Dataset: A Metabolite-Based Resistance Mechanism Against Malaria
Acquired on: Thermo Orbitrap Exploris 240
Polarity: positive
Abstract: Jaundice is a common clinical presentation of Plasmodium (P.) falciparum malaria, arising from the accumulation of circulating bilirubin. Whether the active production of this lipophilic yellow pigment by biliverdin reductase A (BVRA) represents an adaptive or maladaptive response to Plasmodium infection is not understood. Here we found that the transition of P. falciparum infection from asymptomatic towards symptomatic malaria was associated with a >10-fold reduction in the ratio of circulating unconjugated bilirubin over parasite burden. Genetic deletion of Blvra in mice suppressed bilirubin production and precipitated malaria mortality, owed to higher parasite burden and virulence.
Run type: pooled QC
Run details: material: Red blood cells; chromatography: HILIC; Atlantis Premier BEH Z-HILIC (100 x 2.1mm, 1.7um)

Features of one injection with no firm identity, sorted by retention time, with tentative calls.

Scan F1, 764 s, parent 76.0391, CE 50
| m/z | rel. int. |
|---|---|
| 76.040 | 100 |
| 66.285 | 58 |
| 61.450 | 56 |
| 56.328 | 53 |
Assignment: Ion formula probably C2H6NO2+. Possibly formed in the source. Some main peaks are unassigned, so the spectrum may be mixed.

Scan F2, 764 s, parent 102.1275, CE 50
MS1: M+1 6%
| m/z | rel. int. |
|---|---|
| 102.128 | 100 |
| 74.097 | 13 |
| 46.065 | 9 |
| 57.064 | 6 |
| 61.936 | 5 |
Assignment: Ion C6H16N+, likely [M+H]+ of C6H15N; structure open. Class: Organonitrogen compounds.
Fragment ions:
  46.065 C2H8N+ (C4H8 lost)
  74.097 C4H12N+ (C2H4 lost)
  102.128 precursor
Structure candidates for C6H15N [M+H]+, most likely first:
  Triethylamine, CCN(CC)CC: 48%
  hexylamine, CCCCCCN: 5%
  not listed: 47%

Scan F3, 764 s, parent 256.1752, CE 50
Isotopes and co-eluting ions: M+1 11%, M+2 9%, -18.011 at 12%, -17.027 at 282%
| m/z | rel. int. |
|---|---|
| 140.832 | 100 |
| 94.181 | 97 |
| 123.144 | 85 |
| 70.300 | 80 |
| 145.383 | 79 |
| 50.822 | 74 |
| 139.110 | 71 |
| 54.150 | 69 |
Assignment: The ion is C10H26NO6+. This ion alone may not settle the call. Some main peaks are unassigned, so the spectrum may be mixed.

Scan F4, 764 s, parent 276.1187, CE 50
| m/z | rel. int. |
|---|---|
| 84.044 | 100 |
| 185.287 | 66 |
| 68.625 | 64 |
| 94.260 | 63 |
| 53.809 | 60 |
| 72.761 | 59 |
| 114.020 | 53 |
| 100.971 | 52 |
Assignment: The ion is C10H18N3O6+. This scan alone may not settle the call. Some main peaks are unassigned, so the spectrum may be mixed.

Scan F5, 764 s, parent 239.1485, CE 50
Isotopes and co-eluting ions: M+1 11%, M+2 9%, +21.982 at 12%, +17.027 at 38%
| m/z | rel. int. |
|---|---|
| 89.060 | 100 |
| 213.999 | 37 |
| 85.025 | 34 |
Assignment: Ion C10H23O6+, likely [M+H]+ of C10H22O6; structure open.
Fragment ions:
  89.060 C4H9O2+ (C6H14O4 lost)
Structure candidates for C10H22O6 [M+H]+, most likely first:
  pentaethylene glycol, OCCOCCOCCOCCOCCO: 48%
  not listed: 52%

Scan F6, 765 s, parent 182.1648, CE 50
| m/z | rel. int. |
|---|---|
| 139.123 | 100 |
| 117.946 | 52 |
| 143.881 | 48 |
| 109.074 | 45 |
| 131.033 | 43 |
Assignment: The ion is C10H20N3+. This scan alone may not settle the call. Some main peaks are unassigned, so the spectrum may be mixed. The spectrum may be mixed.

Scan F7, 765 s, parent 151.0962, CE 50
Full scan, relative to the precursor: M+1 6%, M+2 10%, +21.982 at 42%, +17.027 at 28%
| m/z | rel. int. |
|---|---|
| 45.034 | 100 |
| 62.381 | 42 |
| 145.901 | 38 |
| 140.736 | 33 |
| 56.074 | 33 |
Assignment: Ion C6H15O4+, likely [M+H]+ of C6H14O4; structure open. Some main peaks are unassigned, so the spectrum may be mixed.

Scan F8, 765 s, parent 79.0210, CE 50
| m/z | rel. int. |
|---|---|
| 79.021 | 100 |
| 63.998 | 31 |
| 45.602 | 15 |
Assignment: Likely Dimethyl sulfoxide, C[S+](C)[O-] (C2H6OS, [M+H]+). This scan alone may not settle the call.
Structure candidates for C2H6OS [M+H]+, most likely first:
  Dimethyl sulfoxide, C[S+](C)[O-]: 84%
  not listed: 16%

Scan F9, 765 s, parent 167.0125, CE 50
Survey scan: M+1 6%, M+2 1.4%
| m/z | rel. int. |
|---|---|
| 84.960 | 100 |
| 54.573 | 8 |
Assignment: Reads as inorganic or metal-containing ion. This scan alone may not settle the call.

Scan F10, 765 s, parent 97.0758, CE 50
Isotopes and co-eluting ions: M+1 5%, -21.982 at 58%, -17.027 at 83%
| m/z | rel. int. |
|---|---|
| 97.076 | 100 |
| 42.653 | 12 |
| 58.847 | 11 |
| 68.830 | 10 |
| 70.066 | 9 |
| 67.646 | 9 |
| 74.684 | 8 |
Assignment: The ion is C5H9N2+. This scan alone may not settle the call.

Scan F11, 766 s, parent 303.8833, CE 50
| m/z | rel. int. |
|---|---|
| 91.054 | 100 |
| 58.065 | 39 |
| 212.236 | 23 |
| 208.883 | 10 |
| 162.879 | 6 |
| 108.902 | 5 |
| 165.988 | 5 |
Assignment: Unknown. The spectrum may be mixed.

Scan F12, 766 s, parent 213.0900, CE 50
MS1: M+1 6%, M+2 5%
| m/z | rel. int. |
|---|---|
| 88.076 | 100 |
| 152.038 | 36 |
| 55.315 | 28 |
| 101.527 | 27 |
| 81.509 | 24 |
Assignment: Ion C6H17N2O4S+, likely [M+H]+ of C6H16N2O4S; structure open.
Fragment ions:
  88.076 C4H10NO+ (C2H7NO3S lost)
  152.038 C4H10NO3S+ (C2H7NO lost)

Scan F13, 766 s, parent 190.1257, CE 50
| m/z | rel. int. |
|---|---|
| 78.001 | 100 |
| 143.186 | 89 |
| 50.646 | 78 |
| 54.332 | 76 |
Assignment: The ion is C9H20NOS+. This scan alone may not settle the call. Some main peaks are unassigned, so the spectrum may be mixed.

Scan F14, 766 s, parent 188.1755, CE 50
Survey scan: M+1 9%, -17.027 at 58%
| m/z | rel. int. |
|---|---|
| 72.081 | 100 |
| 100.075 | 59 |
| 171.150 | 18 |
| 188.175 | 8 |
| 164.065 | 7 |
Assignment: Likely N1-Acetylspermidine, CC(=O)NCCCNCCCCN (C9H21N3O, [M+H]+). Class: Carboximidic acids and derivatives.
Fragment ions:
  72.081 C4H10N+ from *CCCCN
  100.075 C5H10NO+ from *CCCNC(C)=O
  171.150 C9H19N2O+ (NH3 lost)
  188.175 precursor
Structure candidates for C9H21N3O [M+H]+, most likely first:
  N1-Acetylspermidine, CC(=O)NCCCNCCCCN: 71%
  not listed: 29%

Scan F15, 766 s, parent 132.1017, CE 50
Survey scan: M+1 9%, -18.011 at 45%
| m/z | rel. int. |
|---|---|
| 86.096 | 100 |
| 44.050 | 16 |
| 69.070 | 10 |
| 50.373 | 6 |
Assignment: Likely Leucine, CC(C)CC(N)C(=O)O or a close isomer (C6H13NO2, [M+H]+). Class: Carboxylic acids and derivatives.
Fragment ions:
  44.050 C2H6N+ (C4H8O2 lost)
  69.070 C5H9+ (CH5NO2 lost)
  86.096 C5H12N+ (CH2O2 lost)
Structure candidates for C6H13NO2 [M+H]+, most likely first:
  Leucine, CC(C)CC(N)C(=O)O: 82%
  not listed: 18%

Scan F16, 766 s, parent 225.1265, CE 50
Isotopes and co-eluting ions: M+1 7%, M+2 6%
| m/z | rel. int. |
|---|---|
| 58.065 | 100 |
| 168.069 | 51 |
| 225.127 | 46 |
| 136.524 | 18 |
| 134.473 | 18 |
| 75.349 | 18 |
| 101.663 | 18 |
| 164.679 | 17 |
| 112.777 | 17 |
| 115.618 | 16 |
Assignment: The ion is C8H21N2O3S+. Class: Organic sulfonic acids and derivatives.
Fragment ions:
  58.065 C3H8N+ (C5H13NO3S lost)
  168.069 C5H14NO3S+ (C3H7N lost)
  225.127 precursor
Structure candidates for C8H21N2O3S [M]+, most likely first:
  3-aminopropyl-dimethyl-(3-sulfopropyl)azanium, C[N+](C)(CCCN)CCCS(=O)(=O)O: 30%
  not listed: 70%

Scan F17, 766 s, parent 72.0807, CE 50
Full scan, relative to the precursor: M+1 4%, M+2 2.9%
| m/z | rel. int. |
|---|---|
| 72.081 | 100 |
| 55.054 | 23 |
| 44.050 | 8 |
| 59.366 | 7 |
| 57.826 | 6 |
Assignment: Ion C4H10N+, likely [M+H]+ of C4H9N; structure open.
Fragment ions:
  44.050 C2H6N+ (C2H4 lost)
  55.054 C4H7+ (NH3 lost)
  72.081 precursor
Structure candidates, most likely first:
  Pyrrolidine, C1CCNC1 as [M+H]+: 22%
  1-aminobutan-2-ol, CCC(O)CN as [M+H-H2O]+: 3%
  not listed: 75%

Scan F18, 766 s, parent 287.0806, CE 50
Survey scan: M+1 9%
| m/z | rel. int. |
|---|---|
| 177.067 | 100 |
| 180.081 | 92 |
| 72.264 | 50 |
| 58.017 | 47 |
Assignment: Ion formula probably C9H21O6P2+. This scan alone may not settle the call.

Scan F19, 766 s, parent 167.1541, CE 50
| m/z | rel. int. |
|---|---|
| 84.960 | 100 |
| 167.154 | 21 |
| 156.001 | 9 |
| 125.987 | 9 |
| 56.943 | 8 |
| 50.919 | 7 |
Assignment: Ion formula probably C10H19N2+. Some main peaks are unassigned, so the spectrum may be mixed. The spectrum may be mixed.

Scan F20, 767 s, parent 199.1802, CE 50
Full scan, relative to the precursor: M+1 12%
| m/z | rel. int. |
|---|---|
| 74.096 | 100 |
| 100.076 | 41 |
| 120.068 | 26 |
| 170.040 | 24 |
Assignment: Ion C11H23N2O+, likely [M+H]+ of C11H22N2O; structure open. Class: Organic carbonic acids and derivatives.
Fragment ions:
  74.096 C4H12N+ (C7H11NO lost)
  100.076 C5H10NO+ (C6H13N lost)
Structure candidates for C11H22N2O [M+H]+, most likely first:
  3-cyclohexyl-1,1-diethylurea, CCN(CC)C(=O)NC1CCCCC1: 37%
  not listed: 63%

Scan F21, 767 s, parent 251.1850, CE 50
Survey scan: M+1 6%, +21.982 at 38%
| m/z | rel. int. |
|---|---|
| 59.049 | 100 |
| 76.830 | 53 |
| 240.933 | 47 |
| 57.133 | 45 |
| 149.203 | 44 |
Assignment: The ion is C12H27O5+. This scan alone may not settle the call. Some main peaks are unassigned, so the spectrum may be mixed.

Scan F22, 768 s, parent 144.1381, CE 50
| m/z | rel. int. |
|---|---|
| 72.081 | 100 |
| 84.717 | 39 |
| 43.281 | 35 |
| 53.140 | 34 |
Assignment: The ion is C8H18NO+. This scan alone may not settle the call. The spectrum may be mixed.
